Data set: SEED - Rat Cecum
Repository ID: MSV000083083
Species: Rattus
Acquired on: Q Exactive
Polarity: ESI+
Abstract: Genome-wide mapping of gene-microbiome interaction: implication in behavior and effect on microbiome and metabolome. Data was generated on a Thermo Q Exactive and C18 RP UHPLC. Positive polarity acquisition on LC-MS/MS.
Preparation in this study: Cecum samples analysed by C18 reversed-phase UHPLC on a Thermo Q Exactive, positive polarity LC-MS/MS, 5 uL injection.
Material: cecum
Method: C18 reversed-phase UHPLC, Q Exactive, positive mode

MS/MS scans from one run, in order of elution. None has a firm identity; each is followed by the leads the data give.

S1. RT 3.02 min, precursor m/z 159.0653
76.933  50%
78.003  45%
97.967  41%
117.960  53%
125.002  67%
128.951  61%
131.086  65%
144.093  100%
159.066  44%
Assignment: Tentative composition C7H11O4+. A better scan would help confirm this.

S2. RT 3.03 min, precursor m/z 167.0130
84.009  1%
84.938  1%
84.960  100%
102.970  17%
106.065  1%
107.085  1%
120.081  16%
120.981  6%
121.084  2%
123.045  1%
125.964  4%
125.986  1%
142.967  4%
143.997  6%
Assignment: Likely calcium adduct ion: CaC5H7N2O2+. Confidence 0.86.

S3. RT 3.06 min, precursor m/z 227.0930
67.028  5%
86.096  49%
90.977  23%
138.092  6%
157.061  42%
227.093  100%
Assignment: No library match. No formula scored well. Fragments with one fitting formula: 86.096 C5H12N+.

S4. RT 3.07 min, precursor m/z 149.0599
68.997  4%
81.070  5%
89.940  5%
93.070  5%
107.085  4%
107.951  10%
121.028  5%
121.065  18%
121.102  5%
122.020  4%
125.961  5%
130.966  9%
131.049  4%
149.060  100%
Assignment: The ion is C9H9O2+.

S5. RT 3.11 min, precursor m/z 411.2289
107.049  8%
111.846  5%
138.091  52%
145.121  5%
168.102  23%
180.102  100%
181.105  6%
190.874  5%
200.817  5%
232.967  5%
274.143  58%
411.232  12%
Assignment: Ion C24H31N2O4+, likely [M+H]+ of C24H30N2O4; structure open. Confidence 0.87.

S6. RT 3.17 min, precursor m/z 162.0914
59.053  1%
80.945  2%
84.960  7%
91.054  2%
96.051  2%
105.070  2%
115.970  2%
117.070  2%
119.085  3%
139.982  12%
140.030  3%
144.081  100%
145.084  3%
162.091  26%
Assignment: Likely Indole-3-ethanol, OCCc1c[nH]c2ccccc12 (C10H11NO, [M+H]+). Class: Indoles and derivatives. Confidence 0.73.
Candidates for C10H11NO [M+H]+, with the chance of each: Indole-3-ethanol, OCCc1c[nH]c2ccccc12 (73%) | none of these (27%)

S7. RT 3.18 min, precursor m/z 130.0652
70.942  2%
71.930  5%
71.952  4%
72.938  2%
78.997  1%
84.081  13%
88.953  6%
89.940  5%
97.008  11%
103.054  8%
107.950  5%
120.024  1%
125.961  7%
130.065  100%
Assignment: The ion is C9H8N+. Another ion of the same compound would help confirm this.

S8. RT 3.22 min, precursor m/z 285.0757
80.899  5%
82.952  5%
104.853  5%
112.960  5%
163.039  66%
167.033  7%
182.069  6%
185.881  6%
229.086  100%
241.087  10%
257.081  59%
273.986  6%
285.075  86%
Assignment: Main product ions: 257.081 C15H13O4+, 229.086 C14H13O3+, 163.039 C9H7O3+. Tentatively Prunetin, COc1cc(O)c2c(=O)c(-c3ccc(O)cc3)coc2c1 (C16H12O5, [M+H]+). Confidence 0.66.
Candidates for C16H12O5 [M+H]+, with the chance of each: Prunetin, COc1cc(O)c2c(=O)c(-c3ccc(O)cc3)coc2c1 (66%) | none of these (34%)
